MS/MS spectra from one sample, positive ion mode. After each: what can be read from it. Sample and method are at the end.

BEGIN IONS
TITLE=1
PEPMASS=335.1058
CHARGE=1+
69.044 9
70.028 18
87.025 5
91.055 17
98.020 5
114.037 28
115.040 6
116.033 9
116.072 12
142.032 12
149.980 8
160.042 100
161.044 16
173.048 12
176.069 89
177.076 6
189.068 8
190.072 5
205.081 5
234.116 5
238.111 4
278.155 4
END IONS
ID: Likely Penicillin G, CC1(C)SC2C(NC(=O)Cc3ccccc3)C(=O)N2C1C(=O)O or a close isomer (C16H18N2O4S, [M+H]+). Likely class: Peptidomimetics. tR 14.3 min.
Ranked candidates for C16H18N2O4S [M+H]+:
- Penicillin G, CC1(C)SC2C(NC(=O)Cc3ccccc3)C(=O)N2C1C(=O)O 0.88
- not listed 0.12
Fragment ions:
- 69.044 C3H5N2+
- 70.028 C3H4NO+
- 91.055 C7H7+
- 114.037 C5H8NS+
- 116.033 C4H6NO3+
- 142.032 C6H8NOS+
- 160.042 C6H10NO2S+
- 173.048 C10H7NO2+•

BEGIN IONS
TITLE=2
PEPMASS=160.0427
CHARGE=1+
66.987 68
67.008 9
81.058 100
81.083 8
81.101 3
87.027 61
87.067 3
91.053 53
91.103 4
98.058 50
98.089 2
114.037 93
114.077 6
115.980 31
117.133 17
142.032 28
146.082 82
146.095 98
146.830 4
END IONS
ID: Best ion formula, uncertain: C6H10NO2S+. Much of the strong signal is not assigned to this ion. tR 14.3 min.

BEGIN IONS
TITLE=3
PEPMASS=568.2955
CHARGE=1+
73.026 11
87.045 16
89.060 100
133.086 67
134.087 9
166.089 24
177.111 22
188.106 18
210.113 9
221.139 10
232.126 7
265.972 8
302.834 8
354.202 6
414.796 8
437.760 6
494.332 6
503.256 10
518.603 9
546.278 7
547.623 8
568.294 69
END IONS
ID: Best ion formula, uncertain: C25H46NO13+. tR 14.3 min.
Fragment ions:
- 87.045 C4H7O2+
- 89.060 C4H9O2+
- 133.086 C6H13O3+
- 177.111 C8H17O4+
- 188.106 C12H14NO+
- 210.113 C11H16NO3+
- 221.139 C10H21O5+
- 568.294 precursor

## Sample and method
Organism: Homo sapiens
Instrument: 6540 Q-TOF LC/MS
Sample: material: MAIT cells (CD161+ TCR Va7.2+), intracellular extract; treatment: unstimulated control; time: 16 h
Data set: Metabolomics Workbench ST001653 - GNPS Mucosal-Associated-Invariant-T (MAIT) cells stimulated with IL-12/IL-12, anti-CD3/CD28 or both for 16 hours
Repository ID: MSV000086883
